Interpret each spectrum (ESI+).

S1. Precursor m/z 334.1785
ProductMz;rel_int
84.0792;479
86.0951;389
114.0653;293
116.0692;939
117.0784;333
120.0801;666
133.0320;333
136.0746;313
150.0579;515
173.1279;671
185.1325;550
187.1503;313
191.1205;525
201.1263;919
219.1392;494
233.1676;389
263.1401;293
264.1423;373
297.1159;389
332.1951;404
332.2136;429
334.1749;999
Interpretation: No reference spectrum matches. No formula scored well. Small ions: 114.0653 C4H8N3O+. tR 134 s.

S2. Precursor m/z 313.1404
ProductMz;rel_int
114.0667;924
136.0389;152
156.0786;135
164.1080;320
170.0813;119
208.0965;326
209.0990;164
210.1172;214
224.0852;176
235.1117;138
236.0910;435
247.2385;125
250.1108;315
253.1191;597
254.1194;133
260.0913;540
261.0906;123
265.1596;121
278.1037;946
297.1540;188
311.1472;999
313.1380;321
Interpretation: Best ion formula, uncertain: C14H21N2O6+. tR 135 s.

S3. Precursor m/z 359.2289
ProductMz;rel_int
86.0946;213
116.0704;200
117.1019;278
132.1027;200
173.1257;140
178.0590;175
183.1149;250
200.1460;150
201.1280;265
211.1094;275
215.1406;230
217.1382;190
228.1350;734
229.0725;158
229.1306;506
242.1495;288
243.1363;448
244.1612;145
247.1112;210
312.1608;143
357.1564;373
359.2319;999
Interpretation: Peaks explained: 242.1495 C11H20N3O3+, 229.1306 C9H17N4O3+, 228.1350 C10H18N3O3+, 211.1094 C10H15N2O3+, 201.1280 C14H17O+, 117.1019 C5H13N2O+. Best ion formula, uncertain: C16H31N4O5+. tR 135 s.
Ranked candidates for C16H30N4O5 [M+H]+: 0.10 Leu-Asn-Ile, CCC(C)C(NC(=O)C(CC(N)=O)NC(=O)C(N)CC(C)C)C(=O)O; 0.09 Val-Gln-Leu, CC(C)CC(NC(=O)C(CCC(N)=O)NC(=O)C(N)C(C)C)C(=O)O; 0.81 not listed

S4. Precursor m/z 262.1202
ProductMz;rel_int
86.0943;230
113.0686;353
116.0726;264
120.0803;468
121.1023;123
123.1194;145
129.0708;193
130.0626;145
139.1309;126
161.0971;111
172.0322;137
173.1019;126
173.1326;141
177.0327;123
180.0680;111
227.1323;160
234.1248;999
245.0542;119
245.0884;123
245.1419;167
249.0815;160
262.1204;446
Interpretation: Best ion formula, uncertain: C13H16N3O3+. This scan alone may not settle the call. tR 135 s.

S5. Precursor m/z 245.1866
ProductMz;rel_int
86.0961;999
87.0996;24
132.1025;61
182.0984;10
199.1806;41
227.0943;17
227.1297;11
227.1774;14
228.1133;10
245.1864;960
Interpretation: Tentatively H-Leu-Ile-OH, CCC(C)C(NC(=O)C(N)CC(C)C)C(=O)O or a related isomer (C12H24N2O3, [M+H]+). Class: Carboxylic acids and derivatives. tR 137 s.
Ranked candidates for C12H24N2O3 [M+H]+: 0.06 Isoleucylisoleucine, CCC(C)C(N)C(=O)NC(C(=O)O)C(C)CC; 0.05 Leucylleucine, CC(C)CC(N)C(=O)NC(CC(C)C)C(=O)O; 0.05 H-Leu-Ile-OH, CCC(C)C(NC(=O)C(N)CC(C)C)C(=O)O; 0.04 H-Ile-Leu-OH, CCC(C)C(N)C(=O)NC(CC(C)C)C(=O)O; 0.80 not listed

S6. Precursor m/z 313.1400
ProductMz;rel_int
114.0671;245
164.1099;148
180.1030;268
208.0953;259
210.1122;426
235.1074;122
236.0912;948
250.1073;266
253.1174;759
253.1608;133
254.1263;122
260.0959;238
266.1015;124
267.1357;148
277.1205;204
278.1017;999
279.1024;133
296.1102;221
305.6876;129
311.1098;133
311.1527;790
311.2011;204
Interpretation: Peaks explained: 278.1017 C14H16NO5+, 253.1174 C12H17N2O4+, 236.0912 C12H14NO4+. Best ion formula, uncertain: C14H21N2O6+. tR 137 s.

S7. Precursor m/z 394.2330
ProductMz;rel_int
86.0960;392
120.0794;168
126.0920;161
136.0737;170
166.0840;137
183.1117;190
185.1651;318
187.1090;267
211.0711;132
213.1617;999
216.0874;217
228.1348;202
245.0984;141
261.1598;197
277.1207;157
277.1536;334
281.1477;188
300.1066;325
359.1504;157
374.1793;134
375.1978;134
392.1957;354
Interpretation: Likely formula C20H31N3O5 ([M+H]+, ion C20H32N3O5+). This scan alone may not settle the call. tR 137 s.

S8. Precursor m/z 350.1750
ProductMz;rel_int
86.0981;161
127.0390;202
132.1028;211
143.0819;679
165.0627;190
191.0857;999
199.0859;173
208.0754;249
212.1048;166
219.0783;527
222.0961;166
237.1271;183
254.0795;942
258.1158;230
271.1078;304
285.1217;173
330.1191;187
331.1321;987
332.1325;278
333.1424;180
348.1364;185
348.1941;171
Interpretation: Likely formula C14H27N3O5S ([M+H]+, ion C14H28N3O5S+). Class: Carboxylic acids and derivatives. This scan alone may not settle the call. tR 138 s.

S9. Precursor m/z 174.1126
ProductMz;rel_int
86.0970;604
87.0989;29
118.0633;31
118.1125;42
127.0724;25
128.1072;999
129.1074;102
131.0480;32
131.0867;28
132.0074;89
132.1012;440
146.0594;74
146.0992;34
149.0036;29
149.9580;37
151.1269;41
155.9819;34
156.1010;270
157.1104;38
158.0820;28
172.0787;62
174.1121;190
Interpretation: Composition C8H16NO3+; not identified further. Class: Carboxylic acids and derivatives. This scan alone may not settle the call. tR 138 s.

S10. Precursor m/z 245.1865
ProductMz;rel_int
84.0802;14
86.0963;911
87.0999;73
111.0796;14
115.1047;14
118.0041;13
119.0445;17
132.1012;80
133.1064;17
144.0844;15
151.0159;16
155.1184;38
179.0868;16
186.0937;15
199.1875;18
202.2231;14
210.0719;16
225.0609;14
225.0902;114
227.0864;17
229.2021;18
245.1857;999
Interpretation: Likely formula C12H24N2O3 ([M+H]+, ion C12H25N2O3+). Class: Carboxylic acids and derivatives. This scan alone may not settle the call. tR 139 s.
Ranked candidates for C12H24N2O3 [M+H]+: 0.06 Leucylleucine, CC(C)CC(N)C(=O)NC(CC(C)C)C(=O)O; 0.06 H-Leu-Ile-OH, CCC(C)C(NC(=O)C(N)CC(C)C)C(=O)O; 0.03 H-Ile-Leu-OH, CCC(C)C(N)C(=O)NC(CC(C)C)C(=O)O; 0.85 not listed

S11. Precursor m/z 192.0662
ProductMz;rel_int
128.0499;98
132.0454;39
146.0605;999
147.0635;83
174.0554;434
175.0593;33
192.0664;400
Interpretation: Main product ions: 174.0554 C10H8NO2+, 146.0605 C9H8NO+, 128.0499 C9H6N+. Likely (2-oxo-2,3-dihydro-1H-indol-3-yl)acetic acid, O=C(O)CC1C(O)=Nc2ccccc21 (C10H9NO3, [M+H]+). Class: Indoles and derivatives. tR 141 s.
Ranked candidates for C10H9NO3 [M+H]+: 0.78 (2-oxo-2,3-dihydro-1H-indol-3-yl)acetic acid, O=C(O)CC1C(O)=Nc2ccccc21; 0.03 4-hydroxy-1,2-dihydroquinoline-2-carboxylic acid, O=C(O)C1C=C(O)c2ccccc2N1; 0.19 not listed

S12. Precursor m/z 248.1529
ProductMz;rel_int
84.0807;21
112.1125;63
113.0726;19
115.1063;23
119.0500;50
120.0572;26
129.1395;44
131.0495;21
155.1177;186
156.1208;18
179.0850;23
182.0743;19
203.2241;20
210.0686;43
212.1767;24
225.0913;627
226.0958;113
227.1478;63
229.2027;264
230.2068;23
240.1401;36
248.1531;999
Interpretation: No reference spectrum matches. No formula scored well. Small ions: 129.1395 C7H17N2+, 112.1125 C7H14N+. tR 141 s.

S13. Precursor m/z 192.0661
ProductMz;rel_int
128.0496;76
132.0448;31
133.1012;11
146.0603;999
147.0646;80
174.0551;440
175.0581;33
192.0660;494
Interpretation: Main product ions: 174.0551 C10H8NO2+, 146.0603 C9H8NO+, 128.0496 C9H6N+. Likely (2-oxo-2,3-dihydro-1H-indol-3-yl)acetic acid, O=C(O)CC1C(O)=Nc2ccccc21 (C10H9NO3, [M+H]+). Class: Indoles and derivatives. tR 142 s.
Ranked candidates for C10H9NO3 [M+H]+: 0.78 (2-oxo-2,3-dihydro-1H-indol-3-yl)acetic acid, O=C(O)CC1C(O)=Nc2ccccc21; 0.03 4-hydroxy-1,2-dihydroquinoline-2-carboxylic acid, O=C(O)C1C=C(O)c2ccccc2N1; 0.19 not listed

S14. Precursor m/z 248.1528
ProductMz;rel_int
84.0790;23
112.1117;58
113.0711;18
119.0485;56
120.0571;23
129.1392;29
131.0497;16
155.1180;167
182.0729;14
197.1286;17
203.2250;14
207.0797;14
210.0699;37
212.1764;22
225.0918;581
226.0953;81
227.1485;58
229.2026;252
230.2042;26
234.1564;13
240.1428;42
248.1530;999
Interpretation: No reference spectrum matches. No formula scored well. Small ions: 129.1392 C7H17N2+, 112.1117 C7H14N+. tR 142 s.

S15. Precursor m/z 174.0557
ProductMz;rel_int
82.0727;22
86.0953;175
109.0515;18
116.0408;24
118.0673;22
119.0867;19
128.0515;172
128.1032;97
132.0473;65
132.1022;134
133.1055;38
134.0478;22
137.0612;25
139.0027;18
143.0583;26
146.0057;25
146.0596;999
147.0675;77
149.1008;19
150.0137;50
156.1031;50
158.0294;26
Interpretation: Likely formula C10H7NO2 ([M+H]+, ion C10H8NO2+). This scan alone may not settle the call. tR 143 s.
Ranked candidates for C10H7NO2 [M+H]+: 0.08 2-quinolinecarboxylic acid, O=C(O)c1ccc2ccccc2n1; 0.06 Quinoline-3-carboxylic acid, O=C(O)c1cnc2ccccc2c1; 0.03 isoquinoline-3-carboxylic acid, O=C(O)c1cc2ccccc2cn1; 0.83 not listed

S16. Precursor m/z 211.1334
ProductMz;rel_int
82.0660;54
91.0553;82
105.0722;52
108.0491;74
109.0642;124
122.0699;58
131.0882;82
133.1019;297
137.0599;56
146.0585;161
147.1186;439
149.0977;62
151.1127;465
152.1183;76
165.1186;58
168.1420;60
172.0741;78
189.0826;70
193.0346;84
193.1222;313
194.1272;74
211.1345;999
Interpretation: Assigned ions: 193.1222 C12H17O2+, 151.1127 C10H15O+, 137.0599 C8H9O2+, 133.1019 C10H13+, 109.0642 C7H9O+, 91.0553 C7H7+. Composition C12H19O3+; not identified further. tR 145 s.

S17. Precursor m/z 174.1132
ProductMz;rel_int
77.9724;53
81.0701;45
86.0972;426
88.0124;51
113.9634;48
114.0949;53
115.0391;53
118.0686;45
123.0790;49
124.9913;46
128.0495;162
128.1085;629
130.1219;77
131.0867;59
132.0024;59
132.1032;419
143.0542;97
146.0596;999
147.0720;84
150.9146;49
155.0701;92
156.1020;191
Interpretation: Likely formula C8H15NO3 ([M+H]+, ion C8H16NO3+). Class: Carboxylic acids and derivatives. This scan alone may not settle the call. tR 145 s.
Ranked candidates for C8H15NO3 [M+H]+: 0.31 N-acetyl-l-leucine, CC(=O)NC(CC(C)C)C(=O)O; 0.06 N-acetyl-d-norleucine, CCCCC(NC(C)=O)C(=O)O; 0.03 N-Acetyl-allo-isoleucine, CCC(C)C(NC(C)=O)C(=O)O; 0.60 not listed

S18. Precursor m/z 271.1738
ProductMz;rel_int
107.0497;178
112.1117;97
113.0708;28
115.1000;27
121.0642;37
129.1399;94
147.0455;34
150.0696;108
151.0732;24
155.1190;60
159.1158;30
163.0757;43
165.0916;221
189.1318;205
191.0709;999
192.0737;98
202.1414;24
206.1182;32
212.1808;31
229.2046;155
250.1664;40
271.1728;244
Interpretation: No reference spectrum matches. No formula scored well. Small ions: 129.1399 C7H17N2+, 112.1117 C7H14N+. tR 145 s.

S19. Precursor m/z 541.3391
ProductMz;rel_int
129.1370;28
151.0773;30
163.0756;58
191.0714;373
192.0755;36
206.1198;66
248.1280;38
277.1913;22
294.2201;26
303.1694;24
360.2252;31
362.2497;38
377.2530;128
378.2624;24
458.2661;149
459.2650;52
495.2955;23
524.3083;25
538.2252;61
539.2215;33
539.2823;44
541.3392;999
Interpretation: Fragments: 459.2650 C29H35N2O3+, 458.2661 C25H36N3O5+, 377.2530 C20H33N4O3+, 248.1280 C14H18NO3+, 191.0714 C11H11O3+, 163.0756 C10H11O2+. Likely formula C30H44N4O5 ([M+H]+, ion C30H45N4O5+). tR 146 s.

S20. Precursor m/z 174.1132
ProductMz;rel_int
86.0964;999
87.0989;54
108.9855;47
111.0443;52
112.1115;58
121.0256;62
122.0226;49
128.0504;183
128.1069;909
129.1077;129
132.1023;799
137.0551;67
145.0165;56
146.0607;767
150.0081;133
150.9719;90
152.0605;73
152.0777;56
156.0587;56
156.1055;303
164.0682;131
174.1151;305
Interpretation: Likely formula C8H15NO3 ([M+H]+, ion C8H16NO3+). Class: Carboxylic acids and derivatives. This scan alone may not settle the call. tR 146 s.
Ranked candidates for C8H15NO3 [M+H]+: 0.31 N-acetyl-l-leucine, CC(=O)NC(CC(C)C)C(=O)O; 0.06 N-acetyl-d-norleucine, CCCCC(NC(C)=O)C(=O)O; 0.03 N-Acetyl-allo-isoleucine, CCC(C)C(NC(C)=O)C(=O)O; 0.60 not listed

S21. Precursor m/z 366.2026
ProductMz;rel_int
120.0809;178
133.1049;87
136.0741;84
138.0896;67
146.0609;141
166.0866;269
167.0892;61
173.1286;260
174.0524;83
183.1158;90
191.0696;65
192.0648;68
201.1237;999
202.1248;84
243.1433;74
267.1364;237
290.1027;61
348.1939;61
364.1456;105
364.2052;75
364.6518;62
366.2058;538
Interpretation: Peaks explained: 201.1237 C9H17N2O3+, 183.1158 C14H15+, 173.1286 C8H17N2O2+, 166.0866 C9H12NO2+, 146.0609 C9H8NO+, 120.0809 C8H10N+. Tentatively Thr-Val-Phe, CC(C)C(NC(=O)C(N)C(C)O)C(=O)NC(Cc1ccccc1)C(=O)O or a related isomer (C18H27N3O5, [M+H]+). tR 146 s.
Ranked candidates for C18H27N3O5 [M+H]+: 0.30 Val-Thr-Phe, CC(C)C(N)C(=O)NC(C(=O)NC(Cc1ccccc1)C(=O)O)C(C)O; 0.03 Thr-Val-Phe, CC(C)C(NC(=O)C(N)C(C)O)C(=O)NC(Cc1ccccc1)C(=O)O; 0.67 not listed

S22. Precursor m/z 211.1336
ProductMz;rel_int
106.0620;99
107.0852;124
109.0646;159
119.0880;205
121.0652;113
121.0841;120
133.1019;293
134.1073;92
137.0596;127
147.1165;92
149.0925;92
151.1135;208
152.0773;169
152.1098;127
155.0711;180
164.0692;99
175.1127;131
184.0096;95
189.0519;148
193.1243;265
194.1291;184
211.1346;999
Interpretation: Peaks explained: 155.0711 C8H11O3+, 133.1019 C10H13+. Composition C12H19O3+; not identified further. tR 146 s.

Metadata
Source: Mus musculus
Instrument: maXis
Preparation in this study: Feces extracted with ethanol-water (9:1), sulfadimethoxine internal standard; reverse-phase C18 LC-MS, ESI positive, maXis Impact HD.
Treatment: normal chow diet
Health: FVB, CD8ko
Antibiotics: none
Genotype: Cd8a knockout
Strain: FVB
Method: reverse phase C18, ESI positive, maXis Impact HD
Material: feces
Time: 2-4 months
Extract: ethanol-water (9:1)
Data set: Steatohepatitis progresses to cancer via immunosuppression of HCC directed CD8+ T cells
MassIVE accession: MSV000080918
